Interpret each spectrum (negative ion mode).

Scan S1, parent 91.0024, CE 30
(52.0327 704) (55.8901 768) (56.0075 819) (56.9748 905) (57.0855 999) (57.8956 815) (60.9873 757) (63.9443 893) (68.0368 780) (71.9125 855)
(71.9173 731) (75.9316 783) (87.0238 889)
Likely inorganic or metal-containing ion. RT 13.8 min.

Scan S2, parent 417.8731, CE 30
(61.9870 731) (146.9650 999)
Reads as salt cluster ion (N5O15Na3K-). A better scan would help confirm this. RT 13.8 min.

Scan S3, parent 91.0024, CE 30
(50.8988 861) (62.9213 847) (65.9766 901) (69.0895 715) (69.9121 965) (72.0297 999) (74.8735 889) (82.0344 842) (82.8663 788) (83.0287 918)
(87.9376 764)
Likely inorganic or metal-containing ion. RT 14.6 min.

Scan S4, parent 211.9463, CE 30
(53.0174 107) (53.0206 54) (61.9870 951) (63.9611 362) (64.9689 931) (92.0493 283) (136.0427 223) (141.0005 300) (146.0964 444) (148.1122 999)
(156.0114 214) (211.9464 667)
No confident match or formula. The spectrum may be mixed. RT 13.5 min.

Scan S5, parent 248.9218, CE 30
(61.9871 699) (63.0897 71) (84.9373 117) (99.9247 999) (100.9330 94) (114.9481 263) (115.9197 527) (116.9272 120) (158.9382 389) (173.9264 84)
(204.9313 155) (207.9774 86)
Likely inorganic or metal-containing ion. RT 13.8 min.

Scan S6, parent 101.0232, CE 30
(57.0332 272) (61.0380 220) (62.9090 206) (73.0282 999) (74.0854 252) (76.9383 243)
Precursor loses CO to 73.0282. Low-mass fragments fit 73.0282 C3H5O2-, 57.0332 C3H5O-. The spectrum may be mixed. RT 15.0 min.

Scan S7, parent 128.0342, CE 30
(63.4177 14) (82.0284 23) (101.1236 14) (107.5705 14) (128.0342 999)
Ion formula C5H6NO3-; adduct and structure open. RT 15.0 min.

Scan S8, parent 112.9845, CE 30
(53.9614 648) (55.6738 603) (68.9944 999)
[M-H]- of C2HF3O2, probably Trifluoroacetic acid, O=C(O)C(F)(F)F. Some main peaks are unassigned, so the spectrum may be mixed. RT 14.8 min.

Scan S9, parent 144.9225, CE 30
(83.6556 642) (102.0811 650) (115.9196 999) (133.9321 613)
Likely inorganic or metal-containing ion. A better scan would help confirm this. RT 14.2 min.

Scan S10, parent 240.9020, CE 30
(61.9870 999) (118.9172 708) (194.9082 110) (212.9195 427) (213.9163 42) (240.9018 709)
Likely inorganic or metal-containing ion. RT 12.9 min.

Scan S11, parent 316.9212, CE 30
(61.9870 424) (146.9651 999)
Reads as salt cluster ion (N4O12Na3-). A better scan would help confirm this. RT 14.3 min.

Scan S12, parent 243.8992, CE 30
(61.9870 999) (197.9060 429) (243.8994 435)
Likely inorganic or metal-containing ion. A better scan would help confirm this. RT 13.2 min.

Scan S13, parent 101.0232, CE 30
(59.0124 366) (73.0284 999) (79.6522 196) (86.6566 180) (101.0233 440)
Ion formula C4H5O3-; adduct and structure open. RT 12.5 min.
Assigned peaks: 101.0233: precursor; 73.0284: C3H5O2- loss of CO; 59.0124: C2H3O2- loss of C2H2O

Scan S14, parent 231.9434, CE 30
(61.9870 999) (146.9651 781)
Likely inorganic or metal-containing ion. RT 13.7 min.

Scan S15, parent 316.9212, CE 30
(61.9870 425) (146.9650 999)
Reads as salt cluster ion (N4O12Na3-). A better scan would help confirm this. RT 12.4 min.

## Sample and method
Source: Arabidopsis thaliana
Instrument: Thermo Q Exactive HF hybrid Orbitrap
Preparation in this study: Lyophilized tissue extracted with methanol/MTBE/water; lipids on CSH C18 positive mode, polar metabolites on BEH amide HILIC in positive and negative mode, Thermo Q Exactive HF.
Method: HILIC amide, negative mode
Material: plant tissue
Project: Arabidopsis Nit1 knockout metabolomics
